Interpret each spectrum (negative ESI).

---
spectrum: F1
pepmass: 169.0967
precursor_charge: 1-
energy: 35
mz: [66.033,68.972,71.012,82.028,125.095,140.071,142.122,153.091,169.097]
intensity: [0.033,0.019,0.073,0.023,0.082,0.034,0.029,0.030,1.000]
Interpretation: Composition C8H13N2O2-; not identified further. A better scan would help confirm this. Retention 24.1 min.

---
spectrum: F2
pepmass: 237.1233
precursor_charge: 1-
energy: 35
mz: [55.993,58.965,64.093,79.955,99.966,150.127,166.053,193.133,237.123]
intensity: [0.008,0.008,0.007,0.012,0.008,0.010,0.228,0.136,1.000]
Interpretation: Ion formula probably C12H17N2O3-. A better scan would help confirm this. Retention 24.2 min.

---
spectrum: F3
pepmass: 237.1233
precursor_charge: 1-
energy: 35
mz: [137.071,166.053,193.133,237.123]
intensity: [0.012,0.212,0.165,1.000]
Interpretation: Ion formula probably C12H17N2O3-. A better scan would help confirm this. Retention 24.6 min.

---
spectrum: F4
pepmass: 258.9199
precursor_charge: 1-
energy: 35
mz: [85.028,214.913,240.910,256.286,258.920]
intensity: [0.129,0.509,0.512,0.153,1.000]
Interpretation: Likely inorganic or metal-containing ion. Confidence 0.65. Retention 24.6 min.

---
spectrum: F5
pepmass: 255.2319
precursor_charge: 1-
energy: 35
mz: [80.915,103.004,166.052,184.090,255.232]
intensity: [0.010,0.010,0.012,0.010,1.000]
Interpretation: Composition C16H31O2-; not identified further. Retention 24.8 min.

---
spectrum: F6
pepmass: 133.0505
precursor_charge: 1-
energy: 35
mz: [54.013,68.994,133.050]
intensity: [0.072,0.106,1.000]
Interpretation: Composition C5H9O4-; not identified further. A better scan would help confirm this. Retention 25.4 min.

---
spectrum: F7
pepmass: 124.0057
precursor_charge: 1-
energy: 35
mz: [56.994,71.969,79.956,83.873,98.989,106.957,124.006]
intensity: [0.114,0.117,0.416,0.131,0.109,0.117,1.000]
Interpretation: Likely inorganic or metal-containing ion. Confidence 0.65. Retention 23.9 min.

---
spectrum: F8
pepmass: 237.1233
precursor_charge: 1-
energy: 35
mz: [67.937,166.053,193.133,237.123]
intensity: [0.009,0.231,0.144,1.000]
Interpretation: Ion formula probably C12H17N2O3-. A better scan would help confirm this. Retention 23.8 min.

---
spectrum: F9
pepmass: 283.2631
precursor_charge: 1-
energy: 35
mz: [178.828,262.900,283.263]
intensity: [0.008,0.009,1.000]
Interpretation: Ion formula probably C18H35O2-. A better scan would help confirm this. Retention 24.0 min.

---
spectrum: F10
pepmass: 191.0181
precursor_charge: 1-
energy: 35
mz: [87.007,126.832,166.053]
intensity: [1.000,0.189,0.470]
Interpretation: Composition C6H7O7-; not identified further. A better scan would help confirm this. Some main peaks are unassigned, so the spectrum may be mixed. Retention 25.0 min.

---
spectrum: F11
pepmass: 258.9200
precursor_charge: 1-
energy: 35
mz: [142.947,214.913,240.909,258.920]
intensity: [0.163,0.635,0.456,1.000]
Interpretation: Likely inorganic or metal-containing ion. A better scan would help confirm this. Confidence 0.78. Retention 23.7 min.

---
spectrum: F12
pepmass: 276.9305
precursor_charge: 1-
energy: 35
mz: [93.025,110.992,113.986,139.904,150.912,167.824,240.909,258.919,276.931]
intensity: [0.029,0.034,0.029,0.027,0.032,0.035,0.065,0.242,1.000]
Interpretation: Likely inorganic or metal-containing ion. Confidence 0.65. Retention 24.2 min.

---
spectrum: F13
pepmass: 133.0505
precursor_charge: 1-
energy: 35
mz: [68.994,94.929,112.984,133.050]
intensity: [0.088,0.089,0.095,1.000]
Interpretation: Ion formula probably C5H9O4-. Retention 24.6 min.

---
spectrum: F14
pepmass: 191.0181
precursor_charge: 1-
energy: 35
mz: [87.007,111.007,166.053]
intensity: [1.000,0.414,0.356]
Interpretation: Ion formula probably C6H7O7-. A better scan would help confirm this. Some main peaks are unassigned, so the spectrum may be mixed. Retention 23.8 min.

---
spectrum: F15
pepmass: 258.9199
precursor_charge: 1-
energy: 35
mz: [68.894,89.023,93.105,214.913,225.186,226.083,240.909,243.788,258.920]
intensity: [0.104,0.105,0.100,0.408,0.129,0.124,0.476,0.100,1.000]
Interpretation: Likely inorganic or metal-containing ion. A better scan would help confirm this. Confidence 0.78. Retention 24.2 min.

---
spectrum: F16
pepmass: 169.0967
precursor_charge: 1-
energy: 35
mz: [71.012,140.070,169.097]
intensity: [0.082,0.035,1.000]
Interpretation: Composition C8H13N2O2-; not identified further. A better scan would help confirm this. Retention 23.7 min.

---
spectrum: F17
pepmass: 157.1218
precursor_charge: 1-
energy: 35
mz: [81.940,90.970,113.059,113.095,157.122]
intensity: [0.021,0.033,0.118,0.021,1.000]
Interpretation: Composition C9H17O2-; not identified further. A better scan would help confirm this. Retention 24.7 min.

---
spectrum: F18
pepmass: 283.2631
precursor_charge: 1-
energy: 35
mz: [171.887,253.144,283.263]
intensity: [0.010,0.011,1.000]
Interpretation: Ion formula probably C18H35O2-. A better scan would help confirm this. Retention 24.9 min.

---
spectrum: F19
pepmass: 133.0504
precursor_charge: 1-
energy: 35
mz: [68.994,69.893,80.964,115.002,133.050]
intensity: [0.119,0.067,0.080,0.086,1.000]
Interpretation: Ion formula probably C5H9O4-. Retention 23.7 min.

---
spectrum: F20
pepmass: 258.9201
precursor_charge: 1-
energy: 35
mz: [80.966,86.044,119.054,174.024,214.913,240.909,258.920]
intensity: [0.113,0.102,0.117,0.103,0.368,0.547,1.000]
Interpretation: Likely inorganic or metal-containing ion. A better scan would help confirm this. Confidence 0.78. Retention 25.4 min.

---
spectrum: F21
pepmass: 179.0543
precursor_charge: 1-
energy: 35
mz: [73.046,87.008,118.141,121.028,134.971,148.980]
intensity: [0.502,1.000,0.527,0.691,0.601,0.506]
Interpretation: Ion formula probably C6H11O6-. A better scan would help confirm this. Some main peaks are unassigned, so the spectrum may be mixed. Retention 25.1 min.

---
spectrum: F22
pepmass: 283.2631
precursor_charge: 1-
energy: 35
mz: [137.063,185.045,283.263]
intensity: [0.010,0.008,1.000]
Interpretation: Composition C18H35O2-; not identified further. A better scan would help confirm this. Retention 24.5 min.

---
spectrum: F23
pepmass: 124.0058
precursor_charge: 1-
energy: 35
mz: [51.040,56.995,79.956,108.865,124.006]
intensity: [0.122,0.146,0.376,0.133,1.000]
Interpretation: Likely inorganic or metal-containing ion. A better scan would help confirm this. Confidence 0.78. Retention 24.3 min.

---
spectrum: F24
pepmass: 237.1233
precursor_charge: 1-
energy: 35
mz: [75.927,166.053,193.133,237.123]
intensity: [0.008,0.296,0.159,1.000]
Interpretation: Ion formula probably C12H17N2O3-. A better scan would help confirm this. Retention 25.5 min.

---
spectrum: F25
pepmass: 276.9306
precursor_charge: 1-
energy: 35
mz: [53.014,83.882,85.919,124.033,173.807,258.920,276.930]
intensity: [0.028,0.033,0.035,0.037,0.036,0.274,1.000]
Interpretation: Likely inorganic or metal-containing ion. Confidence 0.65. Retention 24.8 min.

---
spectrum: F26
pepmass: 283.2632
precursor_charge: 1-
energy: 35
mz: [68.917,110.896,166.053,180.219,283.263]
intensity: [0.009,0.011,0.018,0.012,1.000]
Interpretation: Composition C18H35O2-; not identified further. Retention 25.4 min.

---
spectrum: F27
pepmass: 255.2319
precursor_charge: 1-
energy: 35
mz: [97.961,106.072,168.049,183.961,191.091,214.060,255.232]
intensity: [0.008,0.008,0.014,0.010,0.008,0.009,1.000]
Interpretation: Ion formula probably C16H31O2-. Retention 25.2 min.

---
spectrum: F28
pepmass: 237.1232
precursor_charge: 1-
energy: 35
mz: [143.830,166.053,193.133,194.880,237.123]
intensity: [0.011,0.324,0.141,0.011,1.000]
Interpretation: Ion formula probably C12H17N2O3-. Retention 25.1 min.

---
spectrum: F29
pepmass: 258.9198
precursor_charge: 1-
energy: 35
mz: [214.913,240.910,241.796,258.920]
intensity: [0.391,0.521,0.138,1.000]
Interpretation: Likely inorganic or metal-containing ion. A better scan would help confirm this. Confidence 0.78. Retention 25.0 min.

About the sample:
Organism: Mus musculus
Instrument: Thermo Q Exactive Orbitrap
Time: embryonic day 15
Health: normal pregnancy (euglycemic)
Material: fetal brain
Genotype: wild type dam
Treatment: 13C-glucose infusion of dam for 3 hours
Run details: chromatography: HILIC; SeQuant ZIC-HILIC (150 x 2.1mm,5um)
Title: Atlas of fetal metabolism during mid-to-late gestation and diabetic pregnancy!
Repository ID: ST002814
